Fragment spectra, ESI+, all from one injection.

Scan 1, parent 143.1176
strong (>30%): 59.062 84.081 [C5H10N+ (loss of C2H5NO)] 101.107 [C5H13N2+ (loss of C2H2O)] 143.118 [C7H15N2O+ (precursor)]
medium (5-30%): 60.049 102.092 [C5H12NO+ (loss of C2H3N)]
weak (<5%): 61.067 101.034
Annotation: C7H15N2O+; most likely C7H14N2O as [M+H]+. No structure assigned. (p = 0.83). Eluted at 8.1 min.

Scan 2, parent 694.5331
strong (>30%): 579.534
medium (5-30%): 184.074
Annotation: Ion formula C37H77NO8P+; adduct and structure open. Eluted at 6.3 min.

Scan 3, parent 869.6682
strong (>30%): 786.599 [C44H85NO8P+ (loss of C5H9N)]
medium (5-30%): 184.073 [C5H15NO4P+] 811.604 [C46H86NO8P+•] 869.662
weak (<5%): 810.607
Annotation: C49H94N2O8P+; most likely C49H90NO8P as [M+NH4]+. No structure assigned. This scan alone may not settle the call. (p = 0.71). Eluted at 6.9 min.

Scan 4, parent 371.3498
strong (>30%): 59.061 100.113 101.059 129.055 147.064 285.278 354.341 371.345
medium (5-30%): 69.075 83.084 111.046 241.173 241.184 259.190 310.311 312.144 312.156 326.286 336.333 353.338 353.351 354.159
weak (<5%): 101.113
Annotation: Small ions: 129.055 C6H9O3+, 100.113 C6H14N+, 59.061 C2H7N2+. Eluted at 5.1 min.

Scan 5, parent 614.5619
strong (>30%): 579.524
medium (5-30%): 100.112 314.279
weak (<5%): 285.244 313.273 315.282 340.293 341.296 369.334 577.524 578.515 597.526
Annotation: Best ion formula, uncertain: C37H74NO5+. The selected precursor is its M+2 isotope peak. (p = 0.71). Eluted at 8.0 min.

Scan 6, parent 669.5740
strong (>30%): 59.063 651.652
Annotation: Best ion formula, uncertain: C39H77N2O6+. This ion alone may not settle the call. Eluted at 8.2 min.

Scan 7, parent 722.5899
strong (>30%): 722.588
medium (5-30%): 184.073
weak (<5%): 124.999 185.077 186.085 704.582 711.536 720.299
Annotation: C39H82N2O7P+; most likely C39H81N2O7P as [M+H]+. No structure assigned. The selected precursor is its M+1 isotope peak. (p = 0.71). Eluted at 5.5 min.

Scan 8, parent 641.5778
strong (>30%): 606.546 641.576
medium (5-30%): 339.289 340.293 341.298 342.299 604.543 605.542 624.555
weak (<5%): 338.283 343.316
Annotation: Precursor loses NH3 to 624.555. Tentative formulas, best first: C38H77N2O5+ 0.19. Eluted at 8.0 min.

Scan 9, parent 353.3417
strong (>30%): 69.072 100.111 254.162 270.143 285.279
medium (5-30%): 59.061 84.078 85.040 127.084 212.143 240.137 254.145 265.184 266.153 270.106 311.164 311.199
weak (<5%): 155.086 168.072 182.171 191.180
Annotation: Precursor loses C5H8 to 285.279. Small ions: 85.040 C3H5N2O+, 59.061 C2H7N2+. Eluted at 5.1 min.

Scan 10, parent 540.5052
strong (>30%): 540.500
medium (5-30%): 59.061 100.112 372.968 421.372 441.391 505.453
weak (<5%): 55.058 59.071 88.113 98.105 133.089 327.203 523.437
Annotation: Small ions: 100.112 C6H14N+, 88.113 C5H14N+, 59.061 C2H7N2+. Eluted at 5.5 min.

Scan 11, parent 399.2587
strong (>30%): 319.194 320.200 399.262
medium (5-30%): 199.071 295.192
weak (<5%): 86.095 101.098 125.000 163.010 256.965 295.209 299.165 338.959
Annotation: Best ion formula, uncertain: C19H35N4O5+. This spectrum alone may not be enough to confirm it. Eluted at 6.3 min.

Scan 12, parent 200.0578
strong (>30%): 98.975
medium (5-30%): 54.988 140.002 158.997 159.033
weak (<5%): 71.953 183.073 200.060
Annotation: Likely calcium adduct ion: CaC7H14NO3+. (p = 0.58). Eluted at 8.3 min.

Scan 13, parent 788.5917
strong (>30%): 730.535 [C40H77NO8P+ (loss of C2H6N2)] 788.589 [C42H83N3O8P+ (precursor)]
medium (5-30%): 184.073
Annotation: Best ion formula, uncertain: C42H83N3O8P+. (p = 0.58). Eluted at 5.7 min.
Structure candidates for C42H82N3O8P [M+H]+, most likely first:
CCCCCCCCCCCCCCCC(=O)OCC(COP(=O)([O-])OCC[N+](C)(C)C)OC(=O)CCCCCCCCCCCCC1(CCCC)N=N1 14%
CCCCCCCCCCCCCCCCCC(=O)OCC(COP(=O)([O-])OCC[N+](C)(C)C)OC(=O)CCCCCCCCCCC1(CCCC)N=N1 5%
CCCCCCCCCCCCCCCCCC(=O)OCC(COP(=O)([O-])OCC[N+](C)(C)C)OC(=O)CCCCC1(CCCCCCCCCC)N=N1 3%
something else 78%

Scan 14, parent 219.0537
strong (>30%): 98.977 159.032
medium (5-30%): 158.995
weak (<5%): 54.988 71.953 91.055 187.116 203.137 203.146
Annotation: Likely metal adduct ion. (p = 0.60). Eluted at 5.1 min.

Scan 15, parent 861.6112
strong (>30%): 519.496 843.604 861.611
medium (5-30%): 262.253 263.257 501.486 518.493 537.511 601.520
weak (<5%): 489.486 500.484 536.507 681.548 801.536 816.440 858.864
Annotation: Tentatively the lipid Hex2Cer 34:2;O2 (C46H85NO13, [M+H]+). The selected precursor is its M+1 isotope peak. (p = 0.67). Eluted at 5.3 min.

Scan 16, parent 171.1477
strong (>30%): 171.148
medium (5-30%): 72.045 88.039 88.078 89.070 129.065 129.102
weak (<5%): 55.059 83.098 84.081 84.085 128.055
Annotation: Best ion formula, uncertain: C9H19N2O+. This spectrum alone may not be enough to confirm it. Eluted at 8.1 min.

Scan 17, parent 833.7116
strong (>30%): 833.700
medium (5-30%): 184.073 [C5H15NO4P+]
weak (<5%): 185.078 650.516 [C35H73NO7P+] 650.602 650.656 651.633 653.640 669.655 670.645 670.678 671.665 774.526 774.571 774.619 775.635 [C43H88N2O7P+ (loss of C4H10)] 803.638 823.651
Annotation: C47H98N2O7P+; most likely C47H97N2O7P as [M+H]+. No structure assigned. This scan alone may not settle the call. (p = 0.82). Eluted at 8.1 min.

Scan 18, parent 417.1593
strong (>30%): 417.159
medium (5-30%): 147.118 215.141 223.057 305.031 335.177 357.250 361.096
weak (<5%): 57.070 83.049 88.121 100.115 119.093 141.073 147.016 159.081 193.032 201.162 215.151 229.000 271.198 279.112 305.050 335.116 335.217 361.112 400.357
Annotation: Ion formula C19H31O6P2+; adduct and structure open. This scan alone may not settle the call. Eluted at 5.3 min.

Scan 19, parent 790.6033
strong (>30%): 732.552 [C40H79NO8P+ (loss of C2H6N2)]
medium (5-30%): 184.073 649.517 [C36H74O7P+]
Annotation: Best ion formula, uncertain: C42H85N3O8P+. This ion alone may not settle the call. (p = 0.62). Eluted at 6.1 min.

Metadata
Species: Homo sapiens
Clinical group: scleroderma, low risk of PAH
Material: plasma
Treatment: peak exercise
Method: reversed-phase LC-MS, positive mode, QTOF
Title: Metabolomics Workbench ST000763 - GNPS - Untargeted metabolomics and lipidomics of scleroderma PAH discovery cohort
